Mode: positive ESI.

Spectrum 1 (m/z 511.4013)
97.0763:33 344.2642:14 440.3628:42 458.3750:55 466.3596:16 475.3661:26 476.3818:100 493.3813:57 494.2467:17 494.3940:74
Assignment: Low-mass fragments fit 97.0763 C5H9N2+. Observed at 1.2 min.

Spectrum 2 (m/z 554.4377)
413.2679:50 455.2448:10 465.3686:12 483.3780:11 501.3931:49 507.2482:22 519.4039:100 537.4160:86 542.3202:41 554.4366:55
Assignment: Losses from the precursor: H2O + NH3 to 519.4039. Observed at 1.2 min.

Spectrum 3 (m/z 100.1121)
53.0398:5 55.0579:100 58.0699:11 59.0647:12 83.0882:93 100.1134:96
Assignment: Composition C6H14N+; not identified further. A better scan would help confirm this. Observed at 1.2 min.

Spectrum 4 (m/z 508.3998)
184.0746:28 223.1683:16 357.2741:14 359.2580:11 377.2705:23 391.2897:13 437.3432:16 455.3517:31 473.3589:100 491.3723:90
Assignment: Composition C30H54NO5+; not identified further. Observed at 1.2 min.
Peaks: 491.3723: C30H51O5+; 455.3517: C30H47O3+; 437.3432: C30H45O2+; 377.2705: C23H37O4+; 223.1683: C14H23O2+; 184.0746: C12H10NO+

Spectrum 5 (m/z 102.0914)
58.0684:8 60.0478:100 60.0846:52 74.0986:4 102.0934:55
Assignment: Tentative composition C5H12NO+. Observed at 1.3 min.

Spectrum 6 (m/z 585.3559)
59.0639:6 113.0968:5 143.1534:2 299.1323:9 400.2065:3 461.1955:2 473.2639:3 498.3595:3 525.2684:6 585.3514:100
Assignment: Low-mass fragments fit 143.1534 C8H19N2+, 113.0968 C7H13O+. Observed at 1.3 min.

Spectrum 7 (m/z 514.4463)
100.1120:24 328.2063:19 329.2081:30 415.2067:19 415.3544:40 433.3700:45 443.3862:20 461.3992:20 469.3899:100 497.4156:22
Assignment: Tentative composition C30H60NO5+. Observed at 1.5 min.
Peaks: 469.3899: C28H53O5+; 461.3992: C30H53O3+; 443.3862: C30H51O2+; 433.3700: C28H49O3+; 415.3544: C28H47O2+

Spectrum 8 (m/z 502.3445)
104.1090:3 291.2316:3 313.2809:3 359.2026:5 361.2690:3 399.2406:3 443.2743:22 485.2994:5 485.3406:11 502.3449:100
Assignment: Losses from the precursor: C3H9N to 443.2743. Observed at 1.5 min.

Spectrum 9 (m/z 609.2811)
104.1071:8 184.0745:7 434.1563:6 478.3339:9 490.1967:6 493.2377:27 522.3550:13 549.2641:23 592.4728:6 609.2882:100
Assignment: Losses from the precursor: C2H4O2 to 549.2641. Low-mass fragments fit 104.1071 C5H14NO+. Commonly read as 104.1071 (choline), though other structures fit. Observed at 1.6 min.

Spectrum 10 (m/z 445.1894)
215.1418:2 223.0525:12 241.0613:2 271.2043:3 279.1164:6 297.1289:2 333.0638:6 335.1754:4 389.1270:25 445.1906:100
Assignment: Losses from the precursor: C4H8 to 389.1270. Candidate ion formulas, none certain: C22H29N4O4S+ (score 0.16, explains 92%). Observed at 1.6 min.

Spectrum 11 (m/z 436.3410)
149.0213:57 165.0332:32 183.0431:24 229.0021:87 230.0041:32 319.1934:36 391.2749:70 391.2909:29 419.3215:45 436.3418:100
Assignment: Tentative composition C26H46NO4+. Observed at 1.8 min.

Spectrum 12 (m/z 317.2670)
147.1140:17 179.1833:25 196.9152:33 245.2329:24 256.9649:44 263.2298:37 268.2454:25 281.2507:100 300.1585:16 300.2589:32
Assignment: Unknown. Observed at 1.8 min.

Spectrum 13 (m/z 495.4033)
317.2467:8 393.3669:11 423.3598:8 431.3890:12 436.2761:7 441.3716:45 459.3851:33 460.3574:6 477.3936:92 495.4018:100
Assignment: Ion C30H55O5+, likely [M+H]+ of C30H54O5; structure open. Observed at 1.8 min.
Peaks: 495.4018: C30H55O5+ (precursor); 477.3936: C30H53O4+; 459.3851: C30H51O3+; 441.3716: C30H49O2+; 431.3890: C29H51O2+; 423.3598: C30H47O+

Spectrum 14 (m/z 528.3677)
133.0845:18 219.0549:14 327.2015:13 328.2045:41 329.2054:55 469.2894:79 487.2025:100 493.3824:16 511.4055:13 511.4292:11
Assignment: No confident match or formula. Observed at 1.8 min.

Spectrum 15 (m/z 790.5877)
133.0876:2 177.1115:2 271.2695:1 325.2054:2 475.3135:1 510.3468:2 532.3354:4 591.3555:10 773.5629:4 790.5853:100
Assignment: Tentative composition C39H84NO14+. This spectrum alone may not be enough to confirm it. Observed at 1.8 min.
Peaks: 790.5853: C39H84NO14+ (precursor); 773.5629: C39H81O14+; 591.3555: C26H55O14+; 532.3354: C23H50NO12+; 325.2054: C21H27NO2+•; 177.1115: C8H17O4+

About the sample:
Source: Homo sapiens
Method: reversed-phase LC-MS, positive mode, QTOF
Treatment: peak exercise
Clinical group: scleroderma, low risk of PAH
Material: plasma
Study: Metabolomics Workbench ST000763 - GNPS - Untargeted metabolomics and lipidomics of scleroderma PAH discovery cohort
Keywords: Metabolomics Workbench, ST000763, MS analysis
